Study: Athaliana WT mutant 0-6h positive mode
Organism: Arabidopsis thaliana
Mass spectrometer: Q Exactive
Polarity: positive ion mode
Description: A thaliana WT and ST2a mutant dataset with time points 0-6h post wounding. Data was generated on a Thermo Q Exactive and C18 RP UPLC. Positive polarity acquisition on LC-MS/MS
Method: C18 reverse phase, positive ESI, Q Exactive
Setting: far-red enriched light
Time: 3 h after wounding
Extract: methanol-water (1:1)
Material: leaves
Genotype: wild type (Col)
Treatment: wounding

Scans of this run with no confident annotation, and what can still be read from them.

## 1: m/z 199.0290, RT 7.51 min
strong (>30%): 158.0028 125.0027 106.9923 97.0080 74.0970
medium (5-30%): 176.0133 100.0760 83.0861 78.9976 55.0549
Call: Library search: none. Formula: undetermined. By mass alone: 55.0549 C4H7+.

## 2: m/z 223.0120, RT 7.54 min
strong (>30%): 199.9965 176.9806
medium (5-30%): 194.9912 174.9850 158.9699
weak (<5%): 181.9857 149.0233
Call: Reads as metal adduct ion.

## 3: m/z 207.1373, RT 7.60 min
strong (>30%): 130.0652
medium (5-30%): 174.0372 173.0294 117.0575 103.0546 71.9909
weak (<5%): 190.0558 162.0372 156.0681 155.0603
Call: The ion is C13H19O2+. A better scan would help confirm this. Some main peaks are unassigned, so the spectrum may be mixed.

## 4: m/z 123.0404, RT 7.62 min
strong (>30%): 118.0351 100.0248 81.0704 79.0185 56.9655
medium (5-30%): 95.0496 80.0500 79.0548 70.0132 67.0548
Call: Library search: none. Formula: undetermined. By mass alone: 67.0548 C5H7+.

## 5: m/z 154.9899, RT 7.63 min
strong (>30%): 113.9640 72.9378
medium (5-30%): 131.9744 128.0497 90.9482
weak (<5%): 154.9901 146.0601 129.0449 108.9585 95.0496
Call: Reads as inorganic or metal-containing ion.

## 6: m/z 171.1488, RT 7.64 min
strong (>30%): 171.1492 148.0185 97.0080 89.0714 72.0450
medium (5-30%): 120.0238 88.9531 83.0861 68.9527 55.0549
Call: [M+H]+ of C9H18N2O; best candidate, uncertain: 3-Cyclohexyl-1,1-dimethylurea, CN(C)C(=O)NC1CCCCC1.

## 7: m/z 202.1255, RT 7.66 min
strong (>30%): 202.1259 [precursor] 138.1277 [C9H16N+] 93.0703 [C7H9+]
medium (5-30%): 96.0812 [C6H10N+] 82.0657 [C5H8N+] 79.0547 [C6H7+] 67.0548 [C5H7+] 65.0062 [CH5OS+] 55.9351 55.0549 [C4H7+]
Call: [M+H]+ of C10H19NOS; best candidate, uncertain: 9-methanesulfinylnonanenitrile, C[S+]([O-])CCCCCCCCC#N.
Ranked candidates for C10H19NOS [M+H]+: 9-methanesulfinylnonanenitrile, C[S+]([O-])CCCCCCCCC#N: 0.65; not listed: 0.35

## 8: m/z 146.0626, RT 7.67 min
strong (>30%): 146.0634 [precursor] 87.0268 [C4H7S+] 82.0657 [C5H8N+] 65.0062 [CH5OS+] 61.0113 [C2H5S+] 55.0549 [C4H7+]
medium (5-30%): 118.0652 101.0423 [C5H9S+] 98.0604 [C5H8NO+] 81.0340 [C5H5O+]
Call: Likely formula C6H11NOS ([M+H]+, ion C6H12NOS+).

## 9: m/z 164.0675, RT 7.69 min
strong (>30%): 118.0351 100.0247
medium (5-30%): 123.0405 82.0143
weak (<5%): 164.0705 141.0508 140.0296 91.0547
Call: Likely magnesium adduct ion: MgC6H10N3O+.

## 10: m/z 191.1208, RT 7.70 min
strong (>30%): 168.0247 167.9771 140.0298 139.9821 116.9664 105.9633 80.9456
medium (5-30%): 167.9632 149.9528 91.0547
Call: Tentative composition C8H19N2OS+. This ion alone may not settle the call. Some main peaks are unassigned, so the spectrum may be mixed.

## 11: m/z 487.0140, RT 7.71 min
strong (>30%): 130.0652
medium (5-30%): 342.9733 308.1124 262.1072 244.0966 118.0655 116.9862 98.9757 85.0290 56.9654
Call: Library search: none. Formula: undetermined. By mass alone: 130.0652 C9H8N+, 118.0655 C8H8N+, 85.0290 C4H5O2+.

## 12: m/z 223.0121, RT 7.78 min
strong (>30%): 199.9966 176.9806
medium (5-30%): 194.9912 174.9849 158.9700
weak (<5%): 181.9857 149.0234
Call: Reads as metal adduct ion.

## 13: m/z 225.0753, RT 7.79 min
strong (>30%): 207.0651 [C11H11O4+] 175.0390 [C10H7O3+] 160.9869 137.9710 119.9606 101.9502 95.0860 [C7H11+] 91.0547 [C7H7+]
medium (5-30%): 147.0440 [C9H7O2+] 119.0494 [C8H7O+]
Call: The ion is C11H13O5+.

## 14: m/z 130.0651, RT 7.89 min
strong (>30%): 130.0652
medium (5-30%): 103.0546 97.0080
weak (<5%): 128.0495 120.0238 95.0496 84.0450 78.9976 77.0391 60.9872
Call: The ion is C9H8N+.

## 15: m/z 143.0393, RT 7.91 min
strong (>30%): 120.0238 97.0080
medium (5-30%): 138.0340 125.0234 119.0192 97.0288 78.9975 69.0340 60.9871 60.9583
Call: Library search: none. Formula: undetermined. By mass alone: 69.0340 C4H5O+.
